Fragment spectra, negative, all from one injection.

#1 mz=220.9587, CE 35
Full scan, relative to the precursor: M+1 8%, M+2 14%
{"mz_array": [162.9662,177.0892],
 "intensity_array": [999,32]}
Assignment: The ion is C8H5Cl2O3-. What was isolated is the M+2 isotope of that ion. Elutes at 39 s.

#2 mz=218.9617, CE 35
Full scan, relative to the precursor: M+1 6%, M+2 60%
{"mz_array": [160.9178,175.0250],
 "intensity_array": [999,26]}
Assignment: Best ion formula, uncertain: C8H5Cl2O3-. This scan alone may not settle the call. Much of the strong signal is not assigned to this ion. Elutes at 40 s.

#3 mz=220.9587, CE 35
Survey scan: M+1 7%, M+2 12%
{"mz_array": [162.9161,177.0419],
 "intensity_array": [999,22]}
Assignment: Best ion formula, uncertain: C8H5Cl2O3-. What was isolated is the M+2 isotope of that ion. Elutes at 40 s.

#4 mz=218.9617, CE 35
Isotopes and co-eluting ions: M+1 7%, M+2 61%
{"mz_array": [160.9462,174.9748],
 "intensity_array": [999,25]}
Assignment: Best ion formula, uncertain: C8H5Cl2O3-. This scan alone may not settle the call. Much of the strong signal is not assigned to this ion. Elutes at 42 s.

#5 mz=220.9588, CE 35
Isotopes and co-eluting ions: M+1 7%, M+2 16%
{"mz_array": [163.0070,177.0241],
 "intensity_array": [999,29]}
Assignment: Best ion formula, uncertain: C8H5Cl2O3-. What was isolated is the M+2 isotope of that ion. Elutes at 42 s.

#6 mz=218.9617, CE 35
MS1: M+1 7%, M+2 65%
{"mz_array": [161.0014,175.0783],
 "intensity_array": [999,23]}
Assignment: Best ion formula, uncertain: C8H5Cl2O3-. This scan alone may not settle the call. Much of the strong signal is not assigned to this ion. Elutes at 43 s.

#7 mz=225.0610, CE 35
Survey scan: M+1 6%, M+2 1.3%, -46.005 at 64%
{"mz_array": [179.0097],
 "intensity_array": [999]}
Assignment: Best ion formula, uncertain: C7H13O8-. This scan alone may not settle the call. Much of the strong signal is not assigned to this ion. Elutes at 44 s.

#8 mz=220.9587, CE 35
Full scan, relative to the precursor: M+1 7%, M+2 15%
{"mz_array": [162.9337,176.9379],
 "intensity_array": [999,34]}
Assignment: The ion is C8H5Cl2O3-. What was isolated is the M+2 isotope of that ion. Elutes at 44 s.

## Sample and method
Listed for the study as a whole: Jatropha curcas, blank sample
Mass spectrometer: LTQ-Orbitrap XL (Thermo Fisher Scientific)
Sample: tissue: fruit; organism: Jatropha curcas; dev stage: stage 3
Data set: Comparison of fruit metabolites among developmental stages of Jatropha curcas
